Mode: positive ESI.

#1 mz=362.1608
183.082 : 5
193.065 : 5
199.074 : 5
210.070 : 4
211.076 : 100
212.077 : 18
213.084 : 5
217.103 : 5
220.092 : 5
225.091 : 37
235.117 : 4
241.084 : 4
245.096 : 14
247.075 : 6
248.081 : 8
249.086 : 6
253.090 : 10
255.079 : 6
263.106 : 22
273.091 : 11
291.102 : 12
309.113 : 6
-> Fragments: 225.091 C15H13O2+, 211.076 C14H11O2+. C19H24NO6+; most likely C19H20O6 as [M+NH4]+. No structure assigned. Estimated probability 0.90. RT = 152 s.
Chance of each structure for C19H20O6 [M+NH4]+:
- carpinontriol B, O=C1CCc2ccc(O)c(c2)-c2cc(ccc2O)CC(O)C(O)C1O: 18%
- Carpinontriol A, O=C1CC(O)C(O)Cc2ccc(O)c(c2)-c2cc(ccc2O)CC1O: 8%
- O=C1CC(O)Cc2ccc(O)c(c2)-c2cc(ccc2O)CC(O)C1O: 8%
- not listed: 66%

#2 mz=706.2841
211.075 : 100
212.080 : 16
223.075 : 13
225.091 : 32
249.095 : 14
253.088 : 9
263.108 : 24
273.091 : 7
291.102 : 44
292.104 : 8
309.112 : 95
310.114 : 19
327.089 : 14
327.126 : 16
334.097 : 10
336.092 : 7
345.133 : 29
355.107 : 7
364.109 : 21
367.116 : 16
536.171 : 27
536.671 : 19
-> C38H44NO12+; most likely C19H20O6 as [2M+NH4]+. No structure assigned. This ion alone may not settle the call. Estimated probability 0.90. RT = 163 s

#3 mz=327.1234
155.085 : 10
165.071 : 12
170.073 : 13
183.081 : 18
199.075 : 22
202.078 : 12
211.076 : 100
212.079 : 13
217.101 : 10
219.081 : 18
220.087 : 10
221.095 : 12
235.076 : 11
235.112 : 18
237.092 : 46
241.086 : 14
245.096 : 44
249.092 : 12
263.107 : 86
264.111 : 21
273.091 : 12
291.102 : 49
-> Precursor loses 2 H2O to 291.102, 3 H2O to 273.091, CH2O2 + H2O to 263.107, C6H10O5 to 165.071. Peaks explained: 291.102 C19H15O3+, 263.107 C18H15O2+, 237.092 C16H13O2+, 211.076 C14H11O2+. C19H19O5+; most likely C19H18O5 as [M+H]+. No structure assigned. Estimated probability 0.75. RT = 184 s

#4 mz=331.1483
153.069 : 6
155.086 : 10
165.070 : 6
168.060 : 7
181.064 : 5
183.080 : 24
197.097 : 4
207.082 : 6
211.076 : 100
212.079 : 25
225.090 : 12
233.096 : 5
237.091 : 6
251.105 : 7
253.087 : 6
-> Reads as calcium adduct ion (CaC17H25NO3+). Estimated probability 0.60. RT = 190 s

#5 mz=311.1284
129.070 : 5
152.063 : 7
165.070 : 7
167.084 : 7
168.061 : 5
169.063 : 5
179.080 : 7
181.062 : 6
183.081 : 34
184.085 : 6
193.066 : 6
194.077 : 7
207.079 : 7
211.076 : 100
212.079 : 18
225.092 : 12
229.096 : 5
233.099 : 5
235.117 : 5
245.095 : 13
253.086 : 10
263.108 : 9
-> Peaks explained: 245.095 C18H13O+, 211.076 C14H11O2+, 183.081 C13H11O+. C19H19O4+; most likely C19H18O4 as [M+H]+. No structure assigned. Estimated probability 0.77. RT = 192 s

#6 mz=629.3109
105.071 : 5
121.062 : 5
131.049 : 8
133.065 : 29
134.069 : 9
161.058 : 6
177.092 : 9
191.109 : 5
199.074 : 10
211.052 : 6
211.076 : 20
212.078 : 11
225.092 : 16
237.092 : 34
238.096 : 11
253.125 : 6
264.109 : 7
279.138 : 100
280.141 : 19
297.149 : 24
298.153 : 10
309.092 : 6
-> Ion formula C38H45O8+; adduct and structure open. A better scan would help confirm this. Estimated probability 0.96. RT = 199 s.
Chance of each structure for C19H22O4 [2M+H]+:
- Oc1ccc2cc1-c1cc(ccc1O)CCC(O)CC(O)CC2: 30%
- Oc1ccc2cc1Oc1ccc(cc1)CCC(O)CC(O)CC2: 3%
- not listed: 67%

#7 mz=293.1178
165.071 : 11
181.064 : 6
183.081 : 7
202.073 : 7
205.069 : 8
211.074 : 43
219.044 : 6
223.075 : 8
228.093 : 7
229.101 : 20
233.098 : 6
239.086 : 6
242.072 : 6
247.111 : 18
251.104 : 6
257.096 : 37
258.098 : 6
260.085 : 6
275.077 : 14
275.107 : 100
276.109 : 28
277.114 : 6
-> Precursor loses H2O to 275.107, 2 H2O to 257.096, CH2O2 + H2O to 229.101. Fragments: 275.107 C19H15O2+, 257.096 C19H13O+, 229.101 C18H13+. C19H17O3+; most likely C19H16O3 as [M+H]+. No structure assigned. Estimated probability 0.88. RT = 211 s.
Chance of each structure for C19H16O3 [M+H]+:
- Cc1cc2c3c(ccc2c2ccccc12)C(O)C(O)C1OC31: 7%
- Cc1cc2ccccc2c2ccc3c(c12)C1OC1C(O)C3O: 4%
- not listed: 89%

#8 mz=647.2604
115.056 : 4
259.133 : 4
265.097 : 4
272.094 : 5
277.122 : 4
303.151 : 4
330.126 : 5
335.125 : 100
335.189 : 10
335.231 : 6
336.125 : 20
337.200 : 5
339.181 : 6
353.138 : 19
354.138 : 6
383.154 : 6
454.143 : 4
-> Ion formula C38H40NaO8+; adduct and structure open. A better scan would help confirm this. Estimated probability 0.95. RT = 222 s

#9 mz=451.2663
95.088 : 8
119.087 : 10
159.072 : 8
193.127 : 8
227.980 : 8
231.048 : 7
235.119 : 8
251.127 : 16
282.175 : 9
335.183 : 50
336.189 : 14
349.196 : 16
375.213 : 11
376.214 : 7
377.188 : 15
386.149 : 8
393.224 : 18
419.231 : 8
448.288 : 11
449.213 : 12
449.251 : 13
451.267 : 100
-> Fragment formulas: 393.224 C20H34NaO6+, 375.213 C20H32NaO5+, 335.183 C17H28NaO5+, 235.119 C10H19O6+. Best ion formula, uncertain: C23H40NaO7+. RT = 240 s

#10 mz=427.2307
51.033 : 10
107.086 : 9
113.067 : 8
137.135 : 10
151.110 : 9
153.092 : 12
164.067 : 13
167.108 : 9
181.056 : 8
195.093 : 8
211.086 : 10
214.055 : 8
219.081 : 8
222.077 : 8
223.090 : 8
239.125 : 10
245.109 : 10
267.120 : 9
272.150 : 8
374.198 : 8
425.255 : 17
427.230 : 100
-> Best ion formula, uncertain: C20H36NaO8+. This ion alone may not settle the call. RT = 250 s

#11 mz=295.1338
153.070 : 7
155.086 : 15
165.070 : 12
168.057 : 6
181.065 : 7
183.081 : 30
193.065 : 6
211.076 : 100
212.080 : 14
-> Fragments: 211.076 C14H11O2+, 183.081 C13H11O+, 181.065 C13H9O+, 165.070 C13H9+, 155.086 C12H11+, 153.070 C12H9+. Best ion formula, uncertain: C19H19O3+. Estimated probability 0.57. RT = 273 s

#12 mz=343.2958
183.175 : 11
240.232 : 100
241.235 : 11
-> Ion formula C19H39N2O3+; adduct and structure open. Class: Carboxylic acids and derivatives. A better scan would help confirm this. Estimated probability 0.98. RT = 281 s

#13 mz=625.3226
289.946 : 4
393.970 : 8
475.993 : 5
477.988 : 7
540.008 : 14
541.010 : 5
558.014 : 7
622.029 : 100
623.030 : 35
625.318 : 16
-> Best ion formula, uncertain: C30H50NaO12+. A better scan would help confirm this. Some main peaks are unassigned, so the spectrum may be mixed. RT = 315 s

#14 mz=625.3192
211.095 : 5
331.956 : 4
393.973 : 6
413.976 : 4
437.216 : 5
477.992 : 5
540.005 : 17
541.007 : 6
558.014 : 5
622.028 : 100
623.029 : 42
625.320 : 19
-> Best ion formula, uncertain: C30H50NaO12+. A better scan would help confirm this. Some main peaks are unassigned, so the spectrum may be mixed. RT = 316 s

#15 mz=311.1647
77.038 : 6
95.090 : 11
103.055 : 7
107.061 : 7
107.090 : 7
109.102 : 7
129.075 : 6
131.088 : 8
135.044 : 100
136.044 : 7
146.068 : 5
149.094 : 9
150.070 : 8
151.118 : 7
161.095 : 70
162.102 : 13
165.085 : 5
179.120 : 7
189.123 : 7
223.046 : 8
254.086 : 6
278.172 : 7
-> Tentatively Avobenzone, COc1ccc(C(=O)CC(=O)c2ccc(C(C)(C)C)cc2)cc1 (C20H22O3, [M+H]+). A better scan would help confirm this. Estimated probability 0.52. RT = 358 s.
Chance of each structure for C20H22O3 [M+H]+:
- Avobenzone, COc1ccc(C(=O)CC(=O)c2ccc(C(C)(C)C)cc2)cc1: 52%
- not listed: 48%

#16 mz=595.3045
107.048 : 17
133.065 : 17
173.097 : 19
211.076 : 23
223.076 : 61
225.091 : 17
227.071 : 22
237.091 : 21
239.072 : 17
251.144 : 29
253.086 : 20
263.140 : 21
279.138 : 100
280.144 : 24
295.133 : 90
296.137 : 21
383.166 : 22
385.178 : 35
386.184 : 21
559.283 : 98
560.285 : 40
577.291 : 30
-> Precursor loses 2 H2O to 559.283. Candidate ion formulas, none certain: C30H47N2O8S+, score 0.16. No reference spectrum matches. RT = 362 s

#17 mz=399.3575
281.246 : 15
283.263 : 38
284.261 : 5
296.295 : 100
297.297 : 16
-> C23H47N2O3+; most likely C23H46N2O3 as [M+H]+. No structure assigned. A better scan would help confirm this. Estimated probability 0.82. RT = 363 s.
Chance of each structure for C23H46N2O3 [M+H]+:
- pendecamaine, CCCCCCCCCCCCCCCC(=O)NCCC[N+](C)(C)CC(=O)[O-]: 37%
- not listed: 63%

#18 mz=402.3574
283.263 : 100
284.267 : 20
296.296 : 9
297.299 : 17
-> Best ion formula, uncertain: C23H48NO4+. A better scan would help confirm this. Estimated probability 0.68. RT = 366 s

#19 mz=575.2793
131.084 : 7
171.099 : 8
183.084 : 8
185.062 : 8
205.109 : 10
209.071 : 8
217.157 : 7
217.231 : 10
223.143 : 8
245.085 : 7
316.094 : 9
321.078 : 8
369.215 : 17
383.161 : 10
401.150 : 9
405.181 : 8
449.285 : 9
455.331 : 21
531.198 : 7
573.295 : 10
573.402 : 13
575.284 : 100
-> Best ion formula, uncertain: C29H44NaO10+. A better scan would help confirm this. RT = 366 s

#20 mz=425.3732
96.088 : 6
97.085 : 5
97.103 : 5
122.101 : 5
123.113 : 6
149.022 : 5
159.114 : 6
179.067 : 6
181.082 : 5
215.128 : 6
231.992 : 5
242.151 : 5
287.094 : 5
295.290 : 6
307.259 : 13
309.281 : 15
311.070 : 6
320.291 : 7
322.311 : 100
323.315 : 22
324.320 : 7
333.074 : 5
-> Main product ions: 322.311 C21H40NO+, 309.281 C20H37O2+. C25H49N2O3+; most likely C25H48N2O3 as [M+H]+. No structure assigned. Estimated probability 0.80. RT = 372 s.
Chance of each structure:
- CCCCCCCCC=CCCCCCCCC(=O)NCCC[N+](C)(C)CC(=O)[O-] as [M+H]+: 22%
- CCCCCCCCC=CCCCCCCCC(=O)NCCC[N+](C)(C)CC(=O)O as [M]+: 7%
- not listed: 71%

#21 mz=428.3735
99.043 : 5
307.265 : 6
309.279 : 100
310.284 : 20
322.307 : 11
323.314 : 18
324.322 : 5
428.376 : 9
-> Ion formula C25H50NO4+; adduct and structure open. A better scan would help confirm this. Estimated probability 0.91. RT = 376 s

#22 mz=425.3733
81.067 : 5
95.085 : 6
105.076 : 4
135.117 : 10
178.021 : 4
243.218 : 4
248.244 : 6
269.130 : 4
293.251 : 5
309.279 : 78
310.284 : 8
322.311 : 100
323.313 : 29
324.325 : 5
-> Fragments: 324.325 C21H42NO+, 322.311 C21H40NO+, 309.279 C20H37O2+, 135.117 C10H15+, 95.085 C7H11+. Tentatively CCCCCCCCC=CCCCCCCCC(=O)NCCC[N+](C)(C)CC(=O)[O-] or a related isomer (C25H48N2O3, [M+H]+). Estimated probability 0.53. RT = 376 s.
Chance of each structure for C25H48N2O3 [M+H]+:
- CCCCCCCCC=CCCCCCCCC(=O)NCCC[N+](C)(C)CC(=O)[O-]: 53%
- not listed: 47%

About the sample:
Sample origin: Homo sapiens
Mass spectrometer: maXis
Side: Right
Method: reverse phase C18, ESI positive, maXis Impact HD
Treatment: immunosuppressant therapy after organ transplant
Clinical group: transplant recipients, chronic illness
Material: hand skin swab
Extract: methanol 100%
Time: clinic visit
Title: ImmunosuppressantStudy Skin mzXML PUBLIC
